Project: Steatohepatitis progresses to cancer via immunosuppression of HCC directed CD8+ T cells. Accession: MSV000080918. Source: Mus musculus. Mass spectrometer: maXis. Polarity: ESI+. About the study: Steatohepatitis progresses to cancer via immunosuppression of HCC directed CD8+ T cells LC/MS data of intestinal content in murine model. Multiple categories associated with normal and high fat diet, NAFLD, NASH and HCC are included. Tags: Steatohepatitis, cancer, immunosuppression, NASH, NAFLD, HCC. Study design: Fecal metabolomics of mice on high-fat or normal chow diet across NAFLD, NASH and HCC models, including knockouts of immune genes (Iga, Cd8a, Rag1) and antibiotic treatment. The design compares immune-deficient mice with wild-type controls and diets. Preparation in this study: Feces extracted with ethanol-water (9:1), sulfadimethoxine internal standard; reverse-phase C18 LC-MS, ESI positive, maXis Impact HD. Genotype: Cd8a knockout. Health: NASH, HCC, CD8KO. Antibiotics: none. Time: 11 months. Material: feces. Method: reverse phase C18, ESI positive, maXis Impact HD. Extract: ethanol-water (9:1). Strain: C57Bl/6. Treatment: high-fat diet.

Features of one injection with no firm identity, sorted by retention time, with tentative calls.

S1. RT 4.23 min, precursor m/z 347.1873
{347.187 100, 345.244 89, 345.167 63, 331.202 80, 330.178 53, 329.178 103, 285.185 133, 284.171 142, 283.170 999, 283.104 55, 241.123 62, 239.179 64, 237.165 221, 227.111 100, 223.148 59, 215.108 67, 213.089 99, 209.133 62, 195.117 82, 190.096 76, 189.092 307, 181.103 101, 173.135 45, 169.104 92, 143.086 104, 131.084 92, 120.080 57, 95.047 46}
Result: Best ion formula, uncertain: C20H27O5+.
Annotated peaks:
- 131.084: C10H11+
- 143.086: C11H11+
- 181.103: C14H13+
- 189.092: C12H13O2+
- 195.117: C15H15+
- 209.133: C16H17+
- 213.089: C14H13O2+
- 215.108: C14H15O2+
- 223.148: C17H19+
- 237.165: C18H21+
- 239.179: C18H23+
- 241.123: C16H17O2+
- 283.170: C19H23O2+
- 285.185: C19H25O2+
- 329.178: C20H25O4+
- 347.187: C20H27O5+ (precursor)
Possible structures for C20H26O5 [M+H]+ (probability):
- 1beta-methyl-gibberellin A4, C=C1CC23CC1CCC2C12OC(=O)C(C)(C(O)CC1C)C2C3C(=O)O, p=21%
- C=C1C2CCC3C4(C)CCC(O)C(C)(C(=O)O)C4C4C(=O)OC1C43C2, p=4%
- Gibberellin A64, C=C1C2CCC3C45CCCC(C)(C(=O)OC4)C5C(C(=O)O)C3(C2)C1O, p=4%
- not listed, p=71%

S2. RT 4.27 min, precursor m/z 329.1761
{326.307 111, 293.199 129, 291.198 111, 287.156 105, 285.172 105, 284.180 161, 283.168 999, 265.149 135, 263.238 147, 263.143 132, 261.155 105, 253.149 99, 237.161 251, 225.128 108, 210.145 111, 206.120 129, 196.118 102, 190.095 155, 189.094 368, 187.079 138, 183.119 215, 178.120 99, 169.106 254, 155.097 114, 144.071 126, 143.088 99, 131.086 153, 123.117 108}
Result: Composition C20H25O4+; not identified further. Some main peaks are unassigned, so the spectrum may be mixed.

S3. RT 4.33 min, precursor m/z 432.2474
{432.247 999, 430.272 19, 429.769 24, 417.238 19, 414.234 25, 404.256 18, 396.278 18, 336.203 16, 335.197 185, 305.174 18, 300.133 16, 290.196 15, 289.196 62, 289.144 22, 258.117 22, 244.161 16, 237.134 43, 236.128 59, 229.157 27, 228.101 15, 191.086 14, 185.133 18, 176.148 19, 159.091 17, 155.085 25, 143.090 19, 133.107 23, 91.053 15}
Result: Best ion formula, uncertain: C21H35N3NaO5+. This scan alone may not settle the call.
Annotated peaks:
- 159.091: C10H11N2+
- 185.133: C14H17+
- 191.086: C15H11+
- 236.128: C13H18NO3+
- 290.196: C14H28NO5+
- 300.133: C14H19N3NaO3+
- 404.256: C20H35N3NaO4+
- 414.234: C21H33N3NaO4+
- 432.247: C21H35N3NaO5+ (precursor)

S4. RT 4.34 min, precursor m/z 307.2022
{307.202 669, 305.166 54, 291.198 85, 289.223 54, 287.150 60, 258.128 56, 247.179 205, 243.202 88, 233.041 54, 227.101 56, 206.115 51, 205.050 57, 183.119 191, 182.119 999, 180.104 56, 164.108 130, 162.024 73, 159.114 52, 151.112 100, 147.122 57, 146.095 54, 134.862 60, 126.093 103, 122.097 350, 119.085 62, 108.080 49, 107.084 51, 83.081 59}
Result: C17H27N2O3+; most likely C17H26N2O3 as [M+H]+. No structure assigned. This scan alone may not settle the call.
Annotated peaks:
- 108.080: C7H10N+
- 119.085: C9H11+
- 122.097: C8H12N+
- 126.093: C7H12NO+
- 146.095: C10H12N+
- 151.112: C10H15O+
- 159.114: C7H15N2O2+
- 164.108: C10H14NO+
- 180.104: C10H14NO2+
- 182.119: C10H16NO2+
- 247.179: C15H23N2O+
- 307.202: C17H27N2O3+ (precursor)

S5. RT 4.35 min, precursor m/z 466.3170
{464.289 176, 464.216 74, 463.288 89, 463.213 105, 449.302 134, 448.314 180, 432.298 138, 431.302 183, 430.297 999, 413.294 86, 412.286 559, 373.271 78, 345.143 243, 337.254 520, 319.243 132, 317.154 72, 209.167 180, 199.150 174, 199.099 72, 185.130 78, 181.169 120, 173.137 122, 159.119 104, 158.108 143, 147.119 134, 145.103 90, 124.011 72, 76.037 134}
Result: Tentatively glycocholic acid, CC(CCC(=O)NCC(=O)O)C1CCC2C3C(O)CC4CC(O)CCC4(C)C3CC(O)C12C or a related isomer (C26H43NO6, [M+H]+).
Annotated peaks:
- 145.103: C11H13+
- 159.119: C12H15+
- 199.150: C15H19+
- 319.243: C24H31+
- 337.254: C24H33O+
- 373.271: C24H37O3+
- 412.286: C26H38NO3+
- 430.297: C26H40NO4+

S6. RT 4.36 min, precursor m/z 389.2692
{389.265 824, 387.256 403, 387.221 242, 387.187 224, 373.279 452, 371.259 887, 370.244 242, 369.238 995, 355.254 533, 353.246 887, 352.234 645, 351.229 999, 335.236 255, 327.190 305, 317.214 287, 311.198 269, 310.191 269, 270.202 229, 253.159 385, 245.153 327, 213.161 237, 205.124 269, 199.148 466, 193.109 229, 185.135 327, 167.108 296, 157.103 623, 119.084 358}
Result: Best ion formula, uncertain: C24H37O4+.

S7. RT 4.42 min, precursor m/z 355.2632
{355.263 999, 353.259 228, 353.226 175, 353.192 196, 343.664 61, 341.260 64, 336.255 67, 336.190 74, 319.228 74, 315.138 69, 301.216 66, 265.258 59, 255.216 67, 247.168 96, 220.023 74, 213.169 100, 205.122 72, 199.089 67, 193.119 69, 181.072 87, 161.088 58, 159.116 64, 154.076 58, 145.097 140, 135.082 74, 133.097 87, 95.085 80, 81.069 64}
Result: Composition C24H35O2+; not identified further. This scan alone may not settle the call.

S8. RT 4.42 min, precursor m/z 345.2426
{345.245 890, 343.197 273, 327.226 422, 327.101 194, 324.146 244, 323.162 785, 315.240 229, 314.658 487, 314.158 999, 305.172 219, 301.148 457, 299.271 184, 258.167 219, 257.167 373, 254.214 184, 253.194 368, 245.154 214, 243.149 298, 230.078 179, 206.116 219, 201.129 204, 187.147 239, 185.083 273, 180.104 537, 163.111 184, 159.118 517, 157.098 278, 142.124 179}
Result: Best ion formula, uncertain: C22H33O3+. Some main peaks are unassigned, so the spectrum may be mixed.

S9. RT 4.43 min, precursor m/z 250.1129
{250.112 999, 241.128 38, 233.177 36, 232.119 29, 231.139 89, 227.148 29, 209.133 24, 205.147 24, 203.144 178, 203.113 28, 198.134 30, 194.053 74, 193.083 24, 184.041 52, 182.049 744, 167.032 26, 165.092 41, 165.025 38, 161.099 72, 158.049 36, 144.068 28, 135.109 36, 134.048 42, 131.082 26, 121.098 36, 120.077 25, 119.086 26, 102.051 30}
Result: Tentatively N-(3-methylbut-2-enyl)-2-methylsulfanyl-7H-purin-6-amine, CSc1nc(NCC=C(C)C)c2[nH]cnc2n1 (C11H15N5S, [M+H]+).
Annotated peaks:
- 165.025: C6H5N4S+
- 182.049: C6H8N5S+
- 250.112: C11H16N5S+ (precursor)
Possible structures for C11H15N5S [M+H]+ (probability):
- N-(3-methylbut-2-enyl)-2-methylsulfanyl-7H-purin-6-amine, CSc1nc(NCC=C(C)C)c2[nH]cnc2n1, p=54%
- not listed, p=46%

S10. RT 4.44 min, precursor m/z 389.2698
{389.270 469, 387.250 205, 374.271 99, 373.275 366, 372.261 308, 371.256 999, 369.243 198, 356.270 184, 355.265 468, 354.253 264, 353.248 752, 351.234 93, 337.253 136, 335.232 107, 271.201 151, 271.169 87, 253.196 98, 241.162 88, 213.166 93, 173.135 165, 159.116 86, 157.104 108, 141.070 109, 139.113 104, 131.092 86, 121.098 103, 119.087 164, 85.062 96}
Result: Best ion formula, uncertain: C24H37O4+.

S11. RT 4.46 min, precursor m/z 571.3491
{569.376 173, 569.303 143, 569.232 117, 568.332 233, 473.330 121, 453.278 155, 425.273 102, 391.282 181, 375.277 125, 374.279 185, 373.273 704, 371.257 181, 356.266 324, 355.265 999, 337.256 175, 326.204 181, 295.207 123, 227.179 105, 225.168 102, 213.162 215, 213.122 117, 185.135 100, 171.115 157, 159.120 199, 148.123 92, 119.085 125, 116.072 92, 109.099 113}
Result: Composition C30H51O10+; not identified further. This scan alone may not settle the call. Some main peaks are unassigned, so the spectrum may be mixed.

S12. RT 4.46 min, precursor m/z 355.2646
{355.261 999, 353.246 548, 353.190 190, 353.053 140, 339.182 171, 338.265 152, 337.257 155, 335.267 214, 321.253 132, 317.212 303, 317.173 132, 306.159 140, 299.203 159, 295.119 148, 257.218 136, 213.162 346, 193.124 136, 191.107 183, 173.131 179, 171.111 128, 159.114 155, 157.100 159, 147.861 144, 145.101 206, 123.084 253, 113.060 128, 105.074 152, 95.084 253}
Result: Best ion formula, uncertain: C24H35O2+.

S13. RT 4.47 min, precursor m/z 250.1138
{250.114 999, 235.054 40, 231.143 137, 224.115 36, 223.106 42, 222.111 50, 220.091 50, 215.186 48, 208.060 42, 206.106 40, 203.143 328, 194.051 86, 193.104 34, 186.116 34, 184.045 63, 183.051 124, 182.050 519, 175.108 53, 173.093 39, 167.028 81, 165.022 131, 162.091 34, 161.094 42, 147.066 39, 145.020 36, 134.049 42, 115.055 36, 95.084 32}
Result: Tentatively N-(3-methylbut-2-enyl)-2-methylsulfanyl-7H-purin-6-amine, CSc1nc(NCC=C(C)C)c2[nH]cnc2n1 (C11H15N5S, [M+H]+).
Annotated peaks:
- 95.084: C7H11+
- 147.066: C7H7N4+
- 165.022: C6H5N4S+
- 182.050: C6H8N5S+
- 194.051: C7H8N5S+
- 250.114: C11H16N5S+ (precursor)
Possible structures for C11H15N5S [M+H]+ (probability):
- N-(3-methylbut-2-enyl)-2-methylsulfanyl-7H-purin-6-amine, CSc1nc(NCC=C(C)C)c2[nH]cnc2n1, p=55%
- not listed, p=45%

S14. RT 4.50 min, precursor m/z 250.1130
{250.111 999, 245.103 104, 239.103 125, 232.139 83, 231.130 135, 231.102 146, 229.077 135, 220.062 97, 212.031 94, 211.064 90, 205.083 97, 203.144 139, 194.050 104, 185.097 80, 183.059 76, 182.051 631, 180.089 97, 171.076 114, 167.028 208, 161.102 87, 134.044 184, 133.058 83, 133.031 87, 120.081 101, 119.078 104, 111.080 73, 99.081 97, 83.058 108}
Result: Best ion formula, uncertain: C11H16N5S+. This scan alone may not settle the call.

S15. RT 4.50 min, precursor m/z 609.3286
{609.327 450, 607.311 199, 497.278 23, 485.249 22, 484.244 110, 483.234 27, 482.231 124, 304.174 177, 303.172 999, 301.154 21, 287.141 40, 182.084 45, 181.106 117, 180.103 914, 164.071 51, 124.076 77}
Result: C33H45N4O7+; most likely C33H44N4O7 as [M+H]+. No structure assigned.
Annotated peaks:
- 124.076: C7H10NO+
- 164.071: C9H10NO2+
- 180.103: C10H14NO2+
- 609.327: C33H45N4O7+ (precursor)
Possible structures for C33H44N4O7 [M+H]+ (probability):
- CCC1=C(C)C(Cc2[nH]c(Cc3[nH]c(CC4NC(=O)C(C)=C4CCO)c(C)c3CCC(=O)O)c(CCC(=O)O)c2C)NC1=O, p=30%
- CC=C1C(=O)NC(Cc2[nH]c(Cc3[nH]c(=CC4NC(=O)C(C)C4CC)c(=CO)c3CCC(=O)O)c(CCC(=O)O)c2C)C1C, p=4%
- CCC1C(=O)NC(Cc2[nH]c(Cc3[nH]c(C=C4NC(=O)C(C)C4CC)c(C)c3CCC(=O)O)c(CCC(=O)O)c2C)C1=CO, p=4%
- not listed, p=62%
